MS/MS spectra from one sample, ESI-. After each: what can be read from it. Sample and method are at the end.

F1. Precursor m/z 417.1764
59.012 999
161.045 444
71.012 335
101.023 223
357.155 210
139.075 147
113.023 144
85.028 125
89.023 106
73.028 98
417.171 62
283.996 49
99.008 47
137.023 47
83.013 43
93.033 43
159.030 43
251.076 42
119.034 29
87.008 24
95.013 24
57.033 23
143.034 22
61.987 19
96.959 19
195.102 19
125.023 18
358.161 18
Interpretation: Tentative composition C19H29O10-. This spectrum alone may not be enough to confirm it. Collision energy 27.5.

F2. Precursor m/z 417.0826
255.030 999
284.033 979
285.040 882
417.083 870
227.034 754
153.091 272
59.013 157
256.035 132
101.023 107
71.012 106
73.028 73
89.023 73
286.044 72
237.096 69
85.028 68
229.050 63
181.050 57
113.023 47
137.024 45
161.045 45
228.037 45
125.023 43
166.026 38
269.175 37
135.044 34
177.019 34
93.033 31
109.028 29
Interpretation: [M-H]- of C20H18O10; probably Juglanin, O=c1c(OC2OC(CO)C(O)C2O)c(-c2ccc(O)cc2)oc2cc(O)cc(O)c12 or a near isomer. Likely class: Flavonoids. Collision energy 27.5.
Structure candidates for C20H18O10 [M-H]-, most likely first: Juglanin, O=c1c(OC2OC(CO)C(O)C2O)c(-c2ccc(O)cc2)oc2cc(O)cc(O)c12, p=0.20; Kaempferol-3-O-arabinoside, O=c1c(OC2OCC(O)C(O)C2O)c(-c2ccc(O)cc2)oc2cc(O)cc(O)c12, p=0.14; none of these, p=0.66
Peaks: m/z 137.024 C7H5O3-; m/z 161.045 C6H9O5-; m/z 181.050 C9H9O4-; m/z 227.034 C13H7O4- (C7H10O6 lost); m/z 229.050 C13H9O4- (C7H8O6 lost); m/z 284.033 C15H8O6-•; m/z 285.040 C15H9O6- (C5H8O4 lost); m/z 417.083 C20H17O10- (precursor)

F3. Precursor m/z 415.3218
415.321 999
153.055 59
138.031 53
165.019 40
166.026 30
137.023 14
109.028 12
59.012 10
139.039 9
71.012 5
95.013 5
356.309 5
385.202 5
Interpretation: Low-mass fragments fit 166.026 C6H4N3O3-, 138.031 C5H4N3O2-. Collision energy 27.5.

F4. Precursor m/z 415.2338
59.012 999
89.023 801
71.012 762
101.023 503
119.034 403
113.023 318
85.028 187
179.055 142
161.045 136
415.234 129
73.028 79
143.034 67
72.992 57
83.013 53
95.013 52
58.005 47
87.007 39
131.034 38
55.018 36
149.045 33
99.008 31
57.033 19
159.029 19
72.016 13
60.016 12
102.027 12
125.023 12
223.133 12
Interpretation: Tentative composition C21H35O8-. This spectrum alone may not be enough to confirm it. Collision energy 27.5.

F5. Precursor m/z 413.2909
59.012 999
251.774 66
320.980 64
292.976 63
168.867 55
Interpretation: Tentative composition C23H41O6-. Collision energy 27.5.

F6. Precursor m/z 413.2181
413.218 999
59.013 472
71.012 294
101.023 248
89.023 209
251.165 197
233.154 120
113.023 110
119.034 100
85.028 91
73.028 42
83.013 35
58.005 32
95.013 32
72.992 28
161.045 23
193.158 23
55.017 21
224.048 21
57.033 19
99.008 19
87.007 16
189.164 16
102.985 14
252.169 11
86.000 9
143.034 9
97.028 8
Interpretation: Precursor loses C6H10O5 to 251.165, C6H12O6 to 233.154. Collision energy 27.5.

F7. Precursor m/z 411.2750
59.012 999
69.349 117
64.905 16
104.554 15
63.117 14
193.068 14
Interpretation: Ion C23H39O6-, likely [M-H]- of C23H40O6; structure open. Collision energy 27.5.

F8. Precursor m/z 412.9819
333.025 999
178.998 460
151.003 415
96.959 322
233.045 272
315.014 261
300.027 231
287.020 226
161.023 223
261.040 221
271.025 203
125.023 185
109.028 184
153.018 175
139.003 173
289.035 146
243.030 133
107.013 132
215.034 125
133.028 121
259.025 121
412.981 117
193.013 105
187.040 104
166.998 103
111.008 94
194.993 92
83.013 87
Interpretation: Ion C15H9O12S-, likely [M-H]- of C15H10O12S; structure open. Collision energy 27.5.
Structure candidates for C15H10O12S [M-H]-, most likely first: O=c1c(O)c(-c2ccc(O)c(OS(=O)(=O)O)c2O)oc2cc(O)c(O)c(O)c12, p=0.32; O=c1c(OS(=O)(=O)O)c(-c2cc(O)c(O)c(O)c2)oc2c(O)c(O)cc(O)c12 (in silico), p=0.03; none of these, p=0.65
Peaks: m/z 187.040 C11H7O3-; m/z 193.013 C9H5O5-; m/z 215.034 C12H7O4- (C3H2O8S lost); m/z 233.045 C12H9O5- (C3O7S lost); m/z 243.030 C13H7O5- (C2H2O7S lost); m/z 259.025 C13H7O6- (C2H2O6S lost); m/z 261.040 C13H9O6- (C2O6S lost); m/z 289.035 C14H9O7- (CO5S lost); m/z 333.025 C15H9O9- (SO3 lost); m/z 412.981 C15H9O12S- (precursor)

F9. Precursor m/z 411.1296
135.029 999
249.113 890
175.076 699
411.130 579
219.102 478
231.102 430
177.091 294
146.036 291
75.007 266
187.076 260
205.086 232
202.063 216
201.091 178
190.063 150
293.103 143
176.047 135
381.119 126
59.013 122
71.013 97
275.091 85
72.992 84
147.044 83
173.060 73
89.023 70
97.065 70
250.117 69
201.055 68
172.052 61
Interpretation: Ion C19H23O10-, likely [M-H]- of C19H24O10; structure open. Collision energy 27.5.

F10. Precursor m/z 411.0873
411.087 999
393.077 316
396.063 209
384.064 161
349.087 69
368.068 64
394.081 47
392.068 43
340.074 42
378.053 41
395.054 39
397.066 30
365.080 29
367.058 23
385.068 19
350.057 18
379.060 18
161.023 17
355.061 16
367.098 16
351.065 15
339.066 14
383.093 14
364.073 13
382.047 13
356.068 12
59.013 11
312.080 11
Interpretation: Tentative composition C25H15O6-. Collision energy 27.5.
Peaks: m/z 340.074 C22H12O4-•; m/z 349.087 C24H13O3- (CH2O3 lost); m/z 367.098 C24H15O4- (CO2 lost); m/z 383.093 C24H15O5- (CO lost); m/z 384.064 C23H12O6-•; m/z 393.077 C25H13O5- (H2O lost); m/z 411.087 C25H15O6- (precursor)

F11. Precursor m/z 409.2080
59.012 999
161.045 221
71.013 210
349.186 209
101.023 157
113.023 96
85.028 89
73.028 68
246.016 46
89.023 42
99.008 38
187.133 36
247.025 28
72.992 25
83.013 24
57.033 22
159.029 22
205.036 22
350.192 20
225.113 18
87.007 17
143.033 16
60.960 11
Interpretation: Tentative composition C18H33O10-. This spectrum alone may not be enough to confirm it. Collision energy 27.5.

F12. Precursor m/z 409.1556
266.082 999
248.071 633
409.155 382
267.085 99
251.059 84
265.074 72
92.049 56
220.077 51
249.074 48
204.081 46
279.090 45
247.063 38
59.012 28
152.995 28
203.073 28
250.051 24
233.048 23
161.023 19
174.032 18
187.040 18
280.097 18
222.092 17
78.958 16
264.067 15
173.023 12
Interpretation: Tentative composition C26H21N2O3-. Collision energy 27.5.
Peaks: m/z 204.081 C15H10N-; m/z 220.077 C15H10NO- (C11H11NO2 lost); m/z 248.071 C16H10NO2- (C10H11NO lost); m/z 266.082 C16H12NO3- (C10H9N lost); m/z 409.155 C26H21N2O3- (precursor)

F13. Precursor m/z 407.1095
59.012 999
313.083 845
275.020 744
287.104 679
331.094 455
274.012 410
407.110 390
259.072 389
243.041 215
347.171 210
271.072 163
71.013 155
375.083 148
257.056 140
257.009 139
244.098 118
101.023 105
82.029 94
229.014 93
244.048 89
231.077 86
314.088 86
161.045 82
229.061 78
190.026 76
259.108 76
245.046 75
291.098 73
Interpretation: Ion C18H19N2O9-, likely [M-H]- of C18H20N2O9; structure open. Collision energy 27.5.
Peaks: m/z 229.061 C12H9N2O3- (C6H10O6 lost); m/z 243.041 C12H7N2O4- (C6H12O5 lost); m/z 244.098 C14H14NO3- (C4H5NO6 lost); m/z 245.046 C13H9O5- (C5H10N2O4 lost); m/z 257.056 C13H9N2O4- (C5H10O5 lost); m/z 259.072 C13H11N2O4- (C5H8O5 lost); m/z 271.072 C14H11N2O4- (C4H8O5 lost); m/z 275.020 C13H7O7- (C5H12N2O2 lost); m/z 287.104 C15H15N2O4- (C3H4O5 lost); m/z 291.098 C14H15N2O5- (C4H4O4 lost); m/z 313.083 C16H13N2O5- (C2H6O4 lost); m/z 331.094 C16H15N2O6- (C2H4O3 lost); m/z 375.083 C17H15N2O8- (CH4O lost); m/z 407.110 C18H19N2O9- (precursor)

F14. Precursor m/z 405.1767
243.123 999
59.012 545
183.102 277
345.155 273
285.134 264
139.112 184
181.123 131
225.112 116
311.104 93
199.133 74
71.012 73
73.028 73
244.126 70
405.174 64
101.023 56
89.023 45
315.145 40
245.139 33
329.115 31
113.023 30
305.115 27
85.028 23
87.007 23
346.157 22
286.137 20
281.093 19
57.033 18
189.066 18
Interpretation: Precursor loses C2H4O2 to 345.155, C6H10O5 to 243.123. Collision energy 27.5.

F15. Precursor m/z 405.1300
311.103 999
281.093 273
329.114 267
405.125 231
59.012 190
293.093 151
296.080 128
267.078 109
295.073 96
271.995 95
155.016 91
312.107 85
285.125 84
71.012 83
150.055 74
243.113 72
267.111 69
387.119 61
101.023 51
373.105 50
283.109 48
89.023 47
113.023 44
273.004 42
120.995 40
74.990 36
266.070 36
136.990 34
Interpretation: Tentative composition C19H21N2O8-. Collision energy 27.5.
Peaks: m/z 267.078 C15H11N2O3- (C4H10O5 lost); m/z 281.093 C16H13N2O3- (C3H8O5 lost); m/z 283.109 C16H15N2O3- (C3H6O5 lost); m/z 285.125 C16H17N2O3- (C3H4O5 lost); m/z 293.093 C17H13N2O3- (C2H8O5 lost); m/z 295.073 C16H11N2O4- (C3H10O4 lost); m/z 296.080 C16H12N2O4-•; m/z 311.103 C17H15N2O4- (C2H6O4 lost); m/z 329.114 C17H17N2O5- (C2H4O3 lost); m/z 373.105 C18H17N2O7- (CH4O lost); m/z 387.119 C19H19N2O7- (H2O lost)

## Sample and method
Species named by the depositors: Carya illinoinensis
Acquired on: Q Exactive
Dataset: Reference metabolome of Carya illinoinensis, several tissues, redundant spectra removed
